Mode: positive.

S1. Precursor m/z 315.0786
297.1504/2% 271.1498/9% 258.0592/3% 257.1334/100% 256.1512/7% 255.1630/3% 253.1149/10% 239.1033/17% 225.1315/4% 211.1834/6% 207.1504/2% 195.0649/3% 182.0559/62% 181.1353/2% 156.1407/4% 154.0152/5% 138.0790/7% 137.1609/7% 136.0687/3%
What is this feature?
Ion formula probably C10H16N2NaO8+. A better scan would help confirm this. Much of the strong signal is not assigned to this ion. Eluted at 115 s.

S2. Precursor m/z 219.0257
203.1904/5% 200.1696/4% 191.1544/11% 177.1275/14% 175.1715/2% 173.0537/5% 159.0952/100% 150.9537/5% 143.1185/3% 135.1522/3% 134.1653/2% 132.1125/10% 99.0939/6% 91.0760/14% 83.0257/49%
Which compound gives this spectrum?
Likely inorganic or metal-containing ion. A better scan would help confirm this. Eluted at 115 s.

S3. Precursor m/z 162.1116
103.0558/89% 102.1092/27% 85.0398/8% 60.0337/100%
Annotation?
Ion formula probably C7H16NO3+. A better scan would help confirm this. Much of the strong signal is not assigned to this ion. Eluted at 116 s.

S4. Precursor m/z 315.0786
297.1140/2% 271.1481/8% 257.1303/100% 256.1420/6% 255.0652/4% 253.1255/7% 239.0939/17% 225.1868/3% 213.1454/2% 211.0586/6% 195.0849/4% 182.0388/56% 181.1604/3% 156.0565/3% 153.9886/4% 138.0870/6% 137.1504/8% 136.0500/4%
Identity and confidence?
Ion formula probably C10H16N2NaO8+. Much of the strong signal is not assigned to this ion. Eluted at 116 s.

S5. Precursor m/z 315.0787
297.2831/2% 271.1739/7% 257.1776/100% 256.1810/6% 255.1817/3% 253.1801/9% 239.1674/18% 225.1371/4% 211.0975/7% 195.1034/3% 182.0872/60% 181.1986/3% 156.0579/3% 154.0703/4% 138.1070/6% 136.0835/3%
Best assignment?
Ion formula probably C10H16N2NaO8+. A better scan would help confirm this. Much of the strong signal is not assigned to this ion. Eluted at 117 s.

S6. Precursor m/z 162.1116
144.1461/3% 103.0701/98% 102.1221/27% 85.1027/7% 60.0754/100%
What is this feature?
Ion formula C7H16NO3+; adduct and structure open. A better scan would help confirm this. Much of the strong signal is not assigned to this ion. Eluted at 117 s.

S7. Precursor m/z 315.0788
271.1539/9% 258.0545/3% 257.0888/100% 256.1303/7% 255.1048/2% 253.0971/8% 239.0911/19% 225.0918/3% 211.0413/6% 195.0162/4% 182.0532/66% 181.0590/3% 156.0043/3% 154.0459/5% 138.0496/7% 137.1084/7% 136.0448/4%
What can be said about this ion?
[M+Na]+ of C10H16N2O8, probably EDTA, O=C(O)CN(CCN(CC(=O)O)CC(=O)O)CC(=O)O. A better scan would help confirm this. Eluted at 118 s.
Candidates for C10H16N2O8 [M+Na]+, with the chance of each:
EDTA, O=C(O)CN(CCN(CC(=O)O)CC(=O)O)CC(=O)O, p=0.83
other, p=0.17

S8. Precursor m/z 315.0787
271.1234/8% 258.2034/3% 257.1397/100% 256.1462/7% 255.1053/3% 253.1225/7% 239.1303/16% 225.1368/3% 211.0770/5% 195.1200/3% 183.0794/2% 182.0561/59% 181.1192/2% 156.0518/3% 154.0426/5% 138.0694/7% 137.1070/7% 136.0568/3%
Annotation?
Ion formula C10H16N2NaO8+; adduct and structure open. A better scan would help confirm this. Much of the strong signal is not assigned to this ion. Eluted at 118 s.

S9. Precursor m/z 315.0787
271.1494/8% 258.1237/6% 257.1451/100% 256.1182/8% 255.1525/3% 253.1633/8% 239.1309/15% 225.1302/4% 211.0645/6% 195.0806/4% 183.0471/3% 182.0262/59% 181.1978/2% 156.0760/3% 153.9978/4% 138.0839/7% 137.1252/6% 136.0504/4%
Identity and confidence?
Ion formula probably C10H16N2NaO8+. A better scan would help confirm this. Much of the strong signal is not assigned to this ion. Eluted at 119 s.

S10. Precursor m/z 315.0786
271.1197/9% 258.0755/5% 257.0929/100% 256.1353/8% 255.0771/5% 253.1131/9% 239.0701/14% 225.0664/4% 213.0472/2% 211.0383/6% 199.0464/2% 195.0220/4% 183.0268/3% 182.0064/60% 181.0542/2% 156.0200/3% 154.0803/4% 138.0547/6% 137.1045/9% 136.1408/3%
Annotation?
Ion formula probably C10H16N2NaO8+. A better scan would help confirm this. Much of the strong signal is not assigned to this ion. Eluted at 120 s.

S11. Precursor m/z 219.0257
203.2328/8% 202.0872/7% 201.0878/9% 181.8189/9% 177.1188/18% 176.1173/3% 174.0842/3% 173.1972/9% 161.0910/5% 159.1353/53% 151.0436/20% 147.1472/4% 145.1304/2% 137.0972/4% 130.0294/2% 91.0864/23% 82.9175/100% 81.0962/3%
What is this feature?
Likely inorganic or metal-containing ion. A better scan would help confirm this. Eluted at 120 s.

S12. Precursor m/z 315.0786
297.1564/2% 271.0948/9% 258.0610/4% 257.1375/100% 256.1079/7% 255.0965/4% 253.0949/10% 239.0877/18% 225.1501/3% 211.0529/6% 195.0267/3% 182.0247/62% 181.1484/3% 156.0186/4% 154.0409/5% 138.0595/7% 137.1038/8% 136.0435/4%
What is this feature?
Ion formula probably C10H16N2NaO8+. A better scan would help confirm this. Much of the strong signal is not assigned to this ion. Eluted at 121 s.

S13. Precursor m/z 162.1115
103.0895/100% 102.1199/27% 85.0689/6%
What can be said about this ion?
Ion formula probably C7H16NO3+. A better scan would help confirm this. Much of the strong signal is not assigned to this ion. Eluted at 121 s.

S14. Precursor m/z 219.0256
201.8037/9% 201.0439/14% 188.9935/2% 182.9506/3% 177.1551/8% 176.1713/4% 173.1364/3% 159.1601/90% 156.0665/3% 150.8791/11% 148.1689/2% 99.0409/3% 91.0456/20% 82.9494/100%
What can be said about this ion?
Likely inorganic or metal-containing ion. A better scan would help confirm this. Eluted at 122 s.

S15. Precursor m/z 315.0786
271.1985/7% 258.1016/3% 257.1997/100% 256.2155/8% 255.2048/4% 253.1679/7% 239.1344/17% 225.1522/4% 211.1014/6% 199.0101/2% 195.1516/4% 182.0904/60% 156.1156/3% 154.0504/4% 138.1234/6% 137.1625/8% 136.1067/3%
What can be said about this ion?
Ion formula probably C10H16N2NaO8+. A better scan would help confirm this. Much of the strong signal is not assigned to this ion. Eluted at 122 s.

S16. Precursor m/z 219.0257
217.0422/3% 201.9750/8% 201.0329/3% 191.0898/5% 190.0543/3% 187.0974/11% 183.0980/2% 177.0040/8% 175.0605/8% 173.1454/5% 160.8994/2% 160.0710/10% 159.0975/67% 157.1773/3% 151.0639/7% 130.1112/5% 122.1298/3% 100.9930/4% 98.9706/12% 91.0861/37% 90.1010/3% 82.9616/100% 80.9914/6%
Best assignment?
Likely inorganic or metal-containing ion. A better scan would help confirm this. Eluted at 123 s.

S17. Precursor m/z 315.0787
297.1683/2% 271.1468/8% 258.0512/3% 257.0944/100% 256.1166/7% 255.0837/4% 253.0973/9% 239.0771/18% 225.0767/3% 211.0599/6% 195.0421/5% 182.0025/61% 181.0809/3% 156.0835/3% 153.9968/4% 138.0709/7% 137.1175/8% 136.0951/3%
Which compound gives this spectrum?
Ion formula probably C10H16N2NaO8+. A better scan would help confirm this. Much of the strong signal is not assigned to this ion. Eluted at 123 s.

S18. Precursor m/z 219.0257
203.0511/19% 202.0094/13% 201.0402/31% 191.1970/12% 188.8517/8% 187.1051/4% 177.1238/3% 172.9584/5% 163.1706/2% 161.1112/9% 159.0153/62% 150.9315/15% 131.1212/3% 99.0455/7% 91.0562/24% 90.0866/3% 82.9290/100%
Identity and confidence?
Likely inorganic or metal-containing ion. A better scan would help confirm this. Eluted at 124 s.

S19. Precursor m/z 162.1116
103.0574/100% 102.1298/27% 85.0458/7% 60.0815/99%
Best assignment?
Ion formula probably C7H16NO3+. A better scan would help confirm this. Much of the strong signal is not assigned to this ion. Eluted at 124 s.

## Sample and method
Organism: Homo sapiens
Instrument: LTQ Orbitrap Velos (Thermo Scientific)
Study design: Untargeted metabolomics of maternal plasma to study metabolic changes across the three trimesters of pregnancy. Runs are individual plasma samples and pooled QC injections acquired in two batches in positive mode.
Run details: material: maternal plasma
Title: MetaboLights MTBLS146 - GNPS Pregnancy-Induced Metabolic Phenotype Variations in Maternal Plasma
